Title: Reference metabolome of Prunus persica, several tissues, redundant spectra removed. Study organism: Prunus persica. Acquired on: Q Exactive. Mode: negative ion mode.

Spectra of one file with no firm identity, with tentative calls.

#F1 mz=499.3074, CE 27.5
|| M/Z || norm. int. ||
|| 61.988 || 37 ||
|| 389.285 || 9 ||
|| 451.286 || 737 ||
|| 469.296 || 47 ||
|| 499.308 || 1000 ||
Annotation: Tentative composition C30H43O6-. Estimated probability 0.62.
Assigned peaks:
- 499.308 C30H43O6- (precursor)
- 469.296 C29H41O5- loss of CH2O
- 451.286 C29H39O4- loss of CH4O2

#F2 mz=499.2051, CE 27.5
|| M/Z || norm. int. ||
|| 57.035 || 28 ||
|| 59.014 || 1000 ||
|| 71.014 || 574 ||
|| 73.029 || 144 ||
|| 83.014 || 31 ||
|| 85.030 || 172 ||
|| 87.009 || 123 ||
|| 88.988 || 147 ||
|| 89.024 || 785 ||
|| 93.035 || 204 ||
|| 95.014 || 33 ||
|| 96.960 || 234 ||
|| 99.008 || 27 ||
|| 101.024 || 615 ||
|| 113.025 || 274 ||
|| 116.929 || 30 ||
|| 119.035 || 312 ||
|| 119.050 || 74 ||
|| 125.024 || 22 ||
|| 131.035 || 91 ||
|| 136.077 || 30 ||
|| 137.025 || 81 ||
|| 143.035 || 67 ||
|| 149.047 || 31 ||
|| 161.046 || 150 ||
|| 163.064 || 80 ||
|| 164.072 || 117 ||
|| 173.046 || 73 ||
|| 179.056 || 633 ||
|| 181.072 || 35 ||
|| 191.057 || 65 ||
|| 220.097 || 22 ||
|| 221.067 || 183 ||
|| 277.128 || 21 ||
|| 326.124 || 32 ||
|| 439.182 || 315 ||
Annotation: Tentative formulas, best first: C21H31N4O10-, score 0.12. Low-mass fragments fit 161.046 C6H9O5-, 143.035 C6H7O4-, 131.035 C5H7O4-, 119.035 C4H7O4-, 113.025 C5H5O3-, 101.024 C4H5O3-, 93.035 C6H5O-, 89.024 C3H5O3-, 87.009 C3H3O3-, 85.030 C4H5O2-, 73.029 C3H5O2-, 71.014 C3H3O2-, 59.014 C2H3O2-. Possible markers: 161.046 (hexose fragment), 113.025 (hexuronic acid or hexose fragment), 93.035 (phenolate).

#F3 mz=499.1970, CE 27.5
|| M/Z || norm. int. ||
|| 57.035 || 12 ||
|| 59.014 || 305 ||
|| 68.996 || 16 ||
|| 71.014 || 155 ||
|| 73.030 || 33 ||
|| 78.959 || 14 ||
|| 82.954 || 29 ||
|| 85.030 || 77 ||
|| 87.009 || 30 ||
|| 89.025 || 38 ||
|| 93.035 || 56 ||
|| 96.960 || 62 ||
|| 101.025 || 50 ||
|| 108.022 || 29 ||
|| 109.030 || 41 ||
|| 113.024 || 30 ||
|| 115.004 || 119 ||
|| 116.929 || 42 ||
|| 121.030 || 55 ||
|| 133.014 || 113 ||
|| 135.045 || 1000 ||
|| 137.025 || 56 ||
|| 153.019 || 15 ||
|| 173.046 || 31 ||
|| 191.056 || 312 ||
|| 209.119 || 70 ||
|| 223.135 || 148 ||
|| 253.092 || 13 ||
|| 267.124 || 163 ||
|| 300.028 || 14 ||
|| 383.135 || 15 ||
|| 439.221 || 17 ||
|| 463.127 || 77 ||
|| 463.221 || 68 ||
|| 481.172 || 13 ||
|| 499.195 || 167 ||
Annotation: Tentative composition C27H31O9-. Estimated probability 0.61.
Assigned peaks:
- 499.195 C27H31O9- (precursor)
- 267.124 C14H19O5-
- 223.135 C13H19O3-
- 209.119 C12H17O3-
- 191.056 C7H11O6-
- 137.025 C7H5O3-
- 135.045 C8H7O2-
- 133.014 C4H5O5-
- 121.030 C7H5O2-
- 115.004 C4H3O4-
- 109.030 C6H5O2-
- 101.025 C4H5O3-
- 93.035 C6H5O-
- 85.030 C4H5O2-
- 71.014 C3H3O2-
- 59.014 C2H3O2-
